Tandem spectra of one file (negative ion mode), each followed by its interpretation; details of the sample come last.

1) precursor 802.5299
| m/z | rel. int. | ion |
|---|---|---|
| 202.0788 | 18 |  |
| 279.2337 | 33 | C18H31O2- |
| 384.2614 | 37 | C18H34N5O4- |
| 712.4980 | 92 | C35H66N7O8- loss of C3H6O3 |
| 742.5397 | 55 |  |
| 756.5240 | 100 | C37H70N7O9- loss of CH2O2 |
ID: Ion formula probably C38H72N7O11-. This scan alone may not settle the call. Confidence 0.87.

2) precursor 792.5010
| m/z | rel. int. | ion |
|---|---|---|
| 88.0570 | 5 |  |
| 202.0788 | 7 |  |
| 235.1820 | 3 | C14H23N2O- |
| 270.2186 | 4 | C14H28N3O2- |
| 297.2184 | 6 |  |
| 327.2403 | 3 |  |
| 366.2510 | 10 | C18H32N5O3- |
| 384.2615 | 51 | C18H34N5O4- |
| 385.2645 | 3 |  |
| 396.2614 | 4 | C19H34N5O4- |
| 414.2720 | 6 |  |
| 682.4876 | 12 |  |
| 712.4981 | 82 |  |
| 713.5009 | 8 |  |
| 756.5242 | 33 | C37H70N7O9- loss of HCl |
| 757.5270 | 3 |  |
| 792.5009 | 100 | C37H71ClN7O9- (precursor) |
ID: C37H71ClN7O9-; most likely C37H71N7O9 as [M+Cl]-. No structure assigned. This ion alone may not settle the call. Confidence 0.81.

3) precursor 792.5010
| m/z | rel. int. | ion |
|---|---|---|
| 366.2509 | 10 | C18H32N5O3- |
| 384.2616 | 42 | C18H34N5O4- |
| 682.4866 | 14 | C34H64N7O7- loss of C3H7ClO2 |
| 710.4826 | 11 |  |
| 712.4973 | 78 | C35H66N7O8- loss of C2H5ClO |
| 756.5228 | 26 | C37H70N7O9- loss of HCl |
| 792.4991 | 100 | C37H71ClN7O9- (precursor) |
ID: C37H71ClN7O9-; most likely C37H71N7O9 as [M+Cl]-. No structure assigned. This ion alone may not settle the call. Confidence 0.83.

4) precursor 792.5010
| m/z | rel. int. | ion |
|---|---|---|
| 88.0570 | 5 |  |
| 202.0788 | 5 |  |
| 235.1816 | 4 | C14H23N2O- |
| 270.2188 | 4 | C14H28N3O2- |
| 297.2187 | 6 | C16H29N2O3- |
| 327.2402 | 3 |  |
| 366.2509 | 9 | C18H32N5O3- |
| 384.2617 | 49 | C18H34N5O4- |
| 396.2616 | 4 | C19H34N5O4- |
| 414.2726 | 5 | C19H36N5O5- |
| 682.4883 | 11 |  |
| 712.4986 | 80 |  |
| 713.4998 | 8 |  |
| 756.5247 | 33 | C37H70N7O9- loss of HCl |
| 757.5259 | 3 |  |
| 792.5015 | 100 | C37H71ClN7O9- (precursor) |
ID: C37H71ClN7O9-; most likely C37H71N7O9 as [M+Cl]-. No structure assigned. This ion alone may not settle the call. Confidence 0.79.

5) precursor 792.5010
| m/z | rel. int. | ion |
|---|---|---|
| 88.0569 | 4 |  |
| 235.1814 | 4 | C14H23N2O- |
| 270.2186 | 6 | C14H28N3O2- |
| 297.2183 | 6 |  |
| 327.2400 | 4 |  |
| 366.2506 | 11 |  |
| 384.2614 | 48 |  |
| 396.2611 | 3 |  |
| 414.2718 | 7 |  |
| 682.4872 | 17 |  |
| 712.4980 | 100 |  |
| 713.5000 | 10 |  |
| 756.5238 | 32 | C37H70N7O9- loss of HCl |
| 757.5251 | 3 |  |
| 792.5008 | 90 | C37H71ClN7O9- (precursor) |
ID: C37H71ClN7O9-; most likely C37H71N7O9 as [M+Cl]-. No structure assigned. This ion alone may not settle the call. Confidence 0.79.

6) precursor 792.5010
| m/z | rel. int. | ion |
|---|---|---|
| 88.0568 | 5 |  |
| 202.0788 | 9 |  |
| 235.1815 | 4 | C14H23N2O- |
| 270.2186 | 5 | C14H28N3O2- |
| 297.2187 | 6 | C16H29N2O3- |
| 327.2403 | 3 |  |
| 366.2507 | 11 |  |
| 384.2614 | 56 |  |
| 385.2646 | 3 |  |
| 396.2619 | 4 | C19H34N5O4- |
| 414.2718 | 7 |  |
| 682.4872 | 12 |  |
| 712.4980 | 91 |  |
| 713.5002 | 11 |  |
| 756.5239 | 35 | C37H70N7O9- loss of HCl |
| 757.5272 | 4 |  |
| 792.5006 | 100 | C37H71ClN7O9- (precursor) |
ID: C37H71ClN7O9-; most likely C37H71N7O9 as [M+Cl]-. No structure assigned. This ion alone may not settle the call. Confidence 0.79.

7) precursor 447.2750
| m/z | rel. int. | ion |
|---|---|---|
| 164.0478 | 3 | C9H8O3-• |
| 176.0480 | 3 | C10H8O3-• |
| 202.0788 | 5 |  |
| 208.0740 | 11 | C11H12O4-• |
| 447.2751 | 100 | C26H39O6- (precursor) |
ID: Ion formula probably C26H39O6-. Confidence 0.62.
Chance of each structure for C26H40O6 [M-H]-: COC(=O)C1=C(C)C(C)(CC=C(C)CCC=C(C)CCC(O)C(C)(C)O)C(=O)C(C)=C1O 0.48; something else 0.52

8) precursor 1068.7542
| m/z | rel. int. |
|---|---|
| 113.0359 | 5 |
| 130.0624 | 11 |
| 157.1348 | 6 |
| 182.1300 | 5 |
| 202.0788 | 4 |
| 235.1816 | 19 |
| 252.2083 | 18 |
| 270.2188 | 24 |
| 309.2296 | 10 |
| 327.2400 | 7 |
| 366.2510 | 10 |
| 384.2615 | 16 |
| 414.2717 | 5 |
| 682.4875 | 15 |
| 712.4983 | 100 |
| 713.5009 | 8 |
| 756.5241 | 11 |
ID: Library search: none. No formula scored well. Fragments with one fitting formula: 157.1348 C8H17N2O-, 113.0359 C4H5N2O2-.

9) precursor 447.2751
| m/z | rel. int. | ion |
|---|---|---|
| 136.0527 | 2 | C8H8O2-• |
| 164.0479 | 3 | C9H8O3-• |
| 176.0478 | 3 | C10H8O3-• |
| 202.0788 | 4 |  |
| 208.0379 | 2 | C10H8O5-• |
| 208.0741 | 12 | C11H12O4-• |
| 447.2753 | 100 | C26H39O6- (precursor) |
ID: [M-H]- of C26H40O6; best candidate, uncertain: COC(=O)C1=C(C)C(C)(CC=C(C)CCC=C(C)CCC(O)C(C)(C)O)C(=O)C(C)=C1O. Confidence 0.51.
Chance of each structure for C26H40O6 [M-H]-: COC(=O)C1=C(C)C(C)(CC=C(C)CCC=C(C)CCC(O)C(C)(C)O)C(=O)C(C)=C1O 0.51; COC(=O)C1=C(C)C(C)(CC=C(C)CCC2C(C)(O)CCC(O)C2(C)C)C(=O)C(C)=C1O 0.07; something else 0.42

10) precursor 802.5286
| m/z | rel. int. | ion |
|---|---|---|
| 84.0594 | 5 |  |
| 202.0788 | 8 |  |
| 235.1815 | 5 | C14H23N2O- |
| 255.2328 | 5 | C16H31O2- |
| 270.2187 | 5 | C14H28N3O2- |
| 279.2338 | 15 | C18H31O2- |
| 297.2187 | 6 | C16H29N2O3- |
| 327.2397 | 4 |  |
| 366.2508 | 11 | C18H32N5O3- |
| 384.2612 | 45 |  |
| 414.2718 | 6 |  |
| 682.4870 | 15 |  |
| 712.4978 | 100 | C35H66N7O8- loss of C3H6O3 |
| 713.5000 | 9 |  |
| 742.5391 | 26 |  |
| 756.5236 | 93 | C37H70N7O9- loss of CH2O2 |
| 757.5250 | 9 |  |
ID: Ion formula probably C38H72N7O11-. Confidence 0.89.

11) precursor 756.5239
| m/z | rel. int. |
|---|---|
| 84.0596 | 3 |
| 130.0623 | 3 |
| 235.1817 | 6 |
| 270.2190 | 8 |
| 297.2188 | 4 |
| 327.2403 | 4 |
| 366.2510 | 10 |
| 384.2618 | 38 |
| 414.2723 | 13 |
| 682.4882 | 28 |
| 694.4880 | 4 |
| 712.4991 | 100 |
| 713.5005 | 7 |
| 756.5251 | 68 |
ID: Ion formula C37H70N7O9-; adduct and structure open.

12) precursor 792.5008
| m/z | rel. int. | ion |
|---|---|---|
| 88.0569 | 5 |  |
| 202.0788 | 4 |  |
| 235.1815 | 5 | C14H23N2O- |
| 270.2185 | 6 | C14H28N3O2- |
| 297.2184 | 5 |  |
| 327.2404 | 4 |  |
| 366.2505 | 11 |  |
| 384.2612 | 47 |  |
| 396.2613 | 3 |  |
| 414.2717 | 7 |  |
| 682.4867 | 16 | C34H64N7O7- loss of C3H7ClO2 |
| 712.4977 | 97 |  |
| 713.4997 | 11 |  |
| 756.5233 | 34 | C37H70N7O9- loss of HCl |
| 757.5259 | 4 |  |
| 792.5005 | 100 | C37H71ClN7O9- (precursor) |
ID: Tentatively Aspercryptin A1, CCCCCCCCCCC(CO)NC(=O)C(CC(N)=O)NC(=O)C(CCCCCC)NC(=O)C(NC(=O)C(NC(=O)C(N)CO)C(C)O)C(C)CC or a related isomer (C37H71N7O9, [M+Cl]-). This ion alone may not settle the call. Confidence 0.69.

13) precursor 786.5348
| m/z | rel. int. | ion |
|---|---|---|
| 202.0788 | 8 |  |
| 380.2665 | 11 | C19H34N5O3- |
| 398.2773 | 32 | C19H36N5O4- |
| 696.5037 | 100 | C35H66N7O7- loss of C3H6O3 |
| 697.5064 | 8 |  |
| 740.5297 | 87 | C37H70N7O8- loss of CH2O2 |
| 741.5333 | 8 |  |
ID: Ion formula probably C38H72N7O10-. Confidence 0.83.

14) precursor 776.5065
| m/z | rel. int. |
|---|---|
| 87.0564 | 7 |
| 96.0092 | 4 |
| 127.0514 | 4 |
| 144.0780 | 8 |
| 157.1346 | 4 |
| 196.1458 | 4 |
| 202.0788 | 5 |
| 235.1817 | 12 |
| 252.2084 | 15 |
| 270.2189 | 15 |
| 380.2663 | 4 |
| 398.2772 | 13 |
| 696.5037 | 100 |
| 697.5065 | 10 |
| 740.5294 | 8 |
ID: Ion formula probably C37H71ClN7O8-.

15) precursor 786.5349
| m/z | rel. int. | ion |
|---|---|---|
| 202.0788 | 10 |  |
| 235.1812 | 7 | C14H23N2O- |
| 270.2188 | 7 | C14H28N3O2- |
| 297.2185 | 6 | C16H29N2O3- |
| 380.2661 | 11 |  |
| 398.2770 | 37 |  |
| 696.5031 | 100 | C35H66N7O7- loss of C3H6O3 |
| 697.5053 | 8 |  |
| 740.5289 | 83 | C37H70N7O8- loss of CH2O2 |
| 741.5341 | 7 |  |
ID: Ion formula probably C38H72N7O10-. Confidence 0.83.

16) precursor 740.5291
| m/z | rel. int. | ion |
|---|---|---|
| 144.0777 | 4 | C5H10N3O2- |
| 235.1814 | 7 | C14H23N2O- |
| 270.2185 | 7 | C14H28N3O2- |
| 297.2184 | 4 |  |
| 380.2660 | 8 |  |
| 398.2769 | 34 |  |
| 696.5032 | 100 | C35H66N7O7- loss of C2H4O |
| 697.5052 | 8 |  |
| 740.5288 | 50 | C37H70N7O8- (precursor) |
ID: Tentatively Aspercryptin A2, CCCCCCCCCCC(CO)NC(=O)C(CC(N)=O)NC(=O)C(CCCCCC)NC(=O)C(NC(=O)C(NC(=O)C(C)N)C(C)O)C(C)CC or a related isomer (C37H71N7O8, [M-H]-). Confidence 0.68.
Chance of each structure for C37H71N7O8 [M-H]-: Aspercryptin A2, CCCCCCCCCCC(CO)NC(=O)C(CC(N)=O)NC(=O)C(CCCCCC)NC(=O)C(NC(=O)C(NC(=O)C(C)N)C(C)O)C(C)CC 0.68; something else 0.32

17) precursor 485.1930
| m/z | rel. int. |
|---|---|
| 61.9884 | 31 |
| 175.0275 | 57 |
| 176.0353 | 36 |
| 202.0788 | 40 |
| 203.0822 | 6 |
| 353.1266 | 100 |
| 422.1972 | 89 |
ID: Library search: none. Ranked ion formulas (unconfirmed): C25H29N2O8- (score 0.87, explains 100%).

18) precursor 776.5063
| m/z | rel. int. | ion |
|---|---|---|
| 144.0779 | 4 |  |
| 202.0788 | 8 |  |
| 235.1814 | 6 | C14H23N2O- |
| 270.2189 | 6 | C14H28N3O2- |
| 297.2182 | 6 |  |
| 380.2663 | 12 |  |
| 398.2771 | 36 | C19H36N5O4- |
| 696.5034 | 100 |  |
| 697.5055 | 10 |  |
| 740.5291 | 22 | C37H70N7O8- loss of HCl |
| 776.5062 | 65 | C37H71ClN7O8- (precursor) |
ID: Ion formula probably C37H71ClN7O8-. Confidence 0.68.
Chance of each structure for C37H71N7O8 [M+Cl]-: Aspercryptin A2, CCCCCCCCCCC(CO)NC(=O)C(CC(N)=O)NC(=O)C(CCCCCC)NC(=O)C(NC(=O)C(NC(=O)C(C)N)C(C)O)C(C)CC 0.45; something else 0.55

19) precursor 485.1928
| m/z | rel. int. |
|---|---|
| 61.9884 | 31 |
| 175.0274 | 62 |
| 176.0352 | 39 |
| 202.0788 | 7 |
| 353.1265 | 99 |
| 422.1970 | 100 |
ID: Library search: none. Ranked ion formulas (unconfirmed): C25H29N2O8- (score 0.79, explains 100%).

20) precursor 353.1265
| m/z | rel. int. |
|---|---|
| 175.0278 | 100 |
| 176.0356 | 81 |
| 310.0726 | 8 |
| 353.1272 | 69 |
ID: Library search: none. Ranked ion formulas (unconfirmed): C17H22ClN2O4- (score 0.10, explains 100%).

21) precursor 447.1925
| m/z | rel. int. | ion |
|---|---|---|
| 175.0282 | 77 | C9H5NO3-• |
| 176.0359 | 53 | C9H6NO3- |
| 378.1234 | 100 |  |
| 447.1947 | 50 | C26H27N2O5- (precursor) |
ID: Ion formula probably C26H27N2O5-. Confidence 0.83.

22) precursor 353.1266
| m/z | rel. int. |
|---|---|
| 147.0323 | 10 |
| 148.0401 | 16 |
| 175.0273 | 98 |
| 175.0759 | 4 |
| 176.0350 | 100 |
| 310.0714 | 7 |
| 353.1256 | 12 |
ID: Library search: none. Ranked ion formulas (unconfirmed): C18H17N4O4- (score 0.09, explains 100%). Fragments with one fitting formula: 148.0401 C8H6NO2-.
